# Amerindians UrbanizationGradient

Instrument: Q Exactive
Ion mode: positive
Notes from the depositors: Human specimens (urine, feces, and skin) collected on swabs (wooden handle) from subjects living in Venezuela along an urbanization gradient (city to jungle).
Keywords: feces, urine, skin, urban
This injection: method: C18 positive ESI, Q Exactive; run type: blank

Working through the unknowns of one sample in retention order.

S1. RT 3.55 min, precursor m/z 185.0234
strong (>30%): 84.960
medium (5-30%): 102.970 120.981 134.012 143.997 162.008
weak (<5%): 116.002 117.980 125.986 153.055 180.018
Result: Probably not a sample metabolite as such: calcium adduct ion, CaC5H9N2O3+. Estimated probability 0.93.

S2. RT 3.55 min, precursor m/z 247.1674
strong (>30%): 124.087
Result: Composition C12H19N6+; not identified further. A better scan would help confirm this. Estimated probability 0.90.
Fragment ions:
m/z 124.087 C6H10N3+

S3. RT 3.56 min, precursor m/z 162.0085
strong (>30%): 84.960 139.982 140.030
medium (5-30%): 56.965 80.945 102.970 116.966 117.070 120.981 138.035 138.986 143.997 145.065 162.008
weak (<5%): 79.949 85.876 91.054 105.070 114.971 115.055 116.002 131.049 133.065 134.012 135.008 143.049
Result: Reads as inorganic or metal-containing ion. Estimated probability 0.80.

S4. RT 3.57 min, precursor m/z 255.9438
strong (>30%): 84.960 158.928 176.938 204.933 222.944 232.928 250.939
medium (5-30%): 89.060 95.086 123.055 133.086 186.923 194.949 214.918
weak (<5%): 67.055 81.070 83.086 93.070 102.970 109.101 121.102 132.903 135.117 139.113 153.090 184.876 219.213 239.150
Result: Reads as inorganic or metal-containing ion. Estimated probability 0.80.

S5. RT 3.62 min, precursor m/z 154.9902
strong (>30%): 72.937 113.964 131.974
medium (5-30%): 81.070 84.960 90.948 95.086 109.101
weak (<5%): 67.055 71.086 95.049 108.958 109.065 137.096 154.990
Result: Reads as inorganic or metal-containing ion. Estimated probability 0.80.

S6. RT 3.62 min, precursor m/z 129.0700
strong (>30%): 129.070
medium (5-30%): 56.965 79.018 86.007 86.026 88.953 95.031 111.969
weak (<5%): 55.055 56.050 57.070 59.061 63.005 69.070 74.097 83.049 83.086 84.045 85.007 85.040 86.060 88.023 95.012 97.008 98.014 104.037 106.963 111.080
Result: Tentative composition C10H9+.

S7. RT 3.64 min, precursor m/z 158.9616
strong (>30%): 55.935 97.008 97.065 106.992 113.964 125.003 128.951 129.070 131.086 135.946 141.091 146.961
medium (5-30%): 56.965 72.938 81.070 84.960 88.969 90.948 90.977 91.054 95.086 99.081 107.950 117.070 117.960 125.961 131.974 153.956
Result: Probably not a sample metabolite as such: iron adduct ion, FeC3H5NO3+. Estimated probability 0.97.

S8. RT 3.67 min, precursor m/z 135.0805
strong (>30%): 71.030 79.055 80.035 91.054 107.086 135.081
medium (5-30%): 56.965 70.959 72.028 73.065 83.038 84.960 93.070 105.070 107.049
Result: Composition C9H11O+; not identified further. Estimated probability 0.98.
Fragment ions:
m/z 79.055 C6H7+ (C3H4O lost)
m/z 91.054 C7H7+ (C2H4O lost)
m/z 93.070 C7H9+ (C2H2O lost)
m/z 105.070 C8H9+ (CH2O lost)
m/z 107.049 C7H7O+ (C2H4 lost)
m/z 107.086 C8H11+ (CO lost)
m/z 135.081 C9H11O+ precursor
Candidates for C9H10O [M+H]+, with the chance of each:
Cinnamic alcohol, OCC=Cc1ccccc1 (0.09)
2-Phenylpropanal, CC(C=O)c1ccccc1 (0.05)
none of these (0.86)

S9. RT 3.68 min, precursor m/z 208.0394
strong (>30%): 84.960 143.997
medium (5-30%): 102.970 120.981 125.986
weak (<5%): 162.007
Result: Probably not a sample metabolite as such: calcium adduct ion, CaC7H10N3O2+. Estimated probability 0.80.

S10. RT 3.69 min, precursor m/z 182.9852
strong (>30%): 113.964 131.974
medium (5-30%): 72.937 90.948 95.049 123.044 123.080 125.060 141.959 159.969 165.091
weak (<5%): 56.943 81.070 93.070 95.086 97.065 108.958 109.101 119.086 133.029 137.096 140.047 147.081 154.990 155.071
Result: Probably not a sample metabolite as such: iron adduct ion, FeC5H7N2O2+. A better scan would help confirm this. Estimated probability 0.92.

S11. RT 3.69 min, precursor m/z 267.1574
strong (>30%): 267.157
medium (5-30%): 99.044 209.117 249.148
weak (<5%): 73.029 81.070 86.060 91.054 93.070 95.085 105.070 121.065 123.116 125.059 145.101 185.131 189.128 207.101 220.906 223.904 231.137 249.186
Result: Precursor loses 2 H2O to 231.137. Fragments with one fitting formula: 145.101 C11H13+, 123.116 C9H15+, 95.085 C7H11+, 93.070 C7H9+, 91.054 C7H7+, 86.060 C4H8NO+, 81.070 C6H9+, 73.029 C3H5O2+. Commonly read as 91.054 (benzyl or tropylium), though other structures fit. Formula: undetermined. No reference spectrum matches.

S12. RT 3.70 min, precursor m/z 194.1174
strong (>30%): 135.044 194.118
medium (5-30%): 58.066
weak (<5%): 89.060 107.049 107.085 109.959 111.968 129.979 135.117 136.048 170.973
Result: Tentatively (4-carboxyphenyl)methyl-trimethylazanium, C[N+](C)(C)Cc1ccc(C(=O)O)cc1 (C11H16NO2, [M]+). Estimated probability 0.56.
Fragment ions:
m/z 58.066 C3H8N+
m/z 107.049 C7H7O+ (C4H9NO lost)
m/z 135.044 C8H7O2+ (C3H9N lost)
m/z 194.118 C11H16NO2+ precursor
Candidates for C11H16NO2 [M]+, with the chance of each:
(4-carboxyphenyl)methyl-trimethylazanium, C[N+](C)(C)Cc1ccc(C(=O)O)cc1 (0.56)
(3-carboxyphenyl)methyl-trimethylazanium, C[N+](C)(C)Cc1cccc(C(=O)O)c1 (0.06)
none of these (0.38)

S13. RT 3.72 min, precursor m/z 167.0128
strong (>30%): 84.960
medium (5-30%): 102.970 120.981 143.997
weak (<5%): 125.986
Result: Reads as inorganic or metal-containing ion. Estimated probability 0.80.

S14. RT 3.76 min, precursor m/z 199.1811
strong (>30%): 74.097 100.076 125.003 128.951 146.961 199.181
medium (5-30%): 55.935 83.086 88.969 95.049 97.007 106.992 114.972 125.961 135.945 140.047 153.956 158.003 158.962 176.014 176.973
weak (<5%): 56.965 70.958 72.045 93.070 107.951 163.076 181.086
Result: Tentative composition C11H23N2O+. A better scan would help confirm this. Much of the strong signal is not assigned to this ion.

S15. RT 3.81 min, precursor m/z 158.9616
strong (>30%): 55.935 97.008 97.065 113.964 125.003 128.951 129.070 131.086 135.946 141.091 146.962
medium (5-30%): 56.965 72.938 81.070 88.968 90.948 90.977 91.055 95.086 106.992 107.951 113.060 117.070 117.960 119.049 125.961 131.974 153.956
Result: Probably not a sample metabolite as such: iron adduct ion, FeC3H5NO3+. Estimated probability 0.97.

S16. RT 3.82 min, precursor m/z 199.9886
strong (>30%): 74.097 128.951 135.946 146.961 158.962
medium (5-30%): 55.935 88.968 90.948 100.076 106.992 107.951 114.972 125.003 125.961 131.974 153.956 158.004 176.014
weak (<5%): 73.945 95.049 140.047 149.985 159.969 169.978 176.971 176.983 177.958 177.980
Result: Reads as inorganic or metal-containing ion. Estimated probability 0.80.

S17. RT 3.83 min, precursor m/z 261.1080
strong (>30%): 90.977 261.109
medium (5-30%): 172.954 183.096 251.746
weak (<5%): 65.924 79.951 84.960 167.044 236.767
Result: Tentative composition C13H18NaO4+. This ion alone may not settle the call.

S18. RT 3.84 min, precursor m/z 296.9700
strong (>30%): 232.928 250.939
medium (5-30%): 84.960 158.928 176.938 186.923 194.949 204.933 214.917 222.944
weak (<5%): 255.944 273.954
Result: Reads as inorganic or metal-containing ion. Estimated probability 0.80.

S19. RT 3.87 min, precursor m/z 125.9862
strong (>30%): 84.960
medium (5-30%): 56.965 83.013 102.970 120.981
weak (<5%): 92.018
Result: Probably not a sample metabolite as such: calcium adduct ion, CaC3H4NO2+. Estimated probability 0.65.
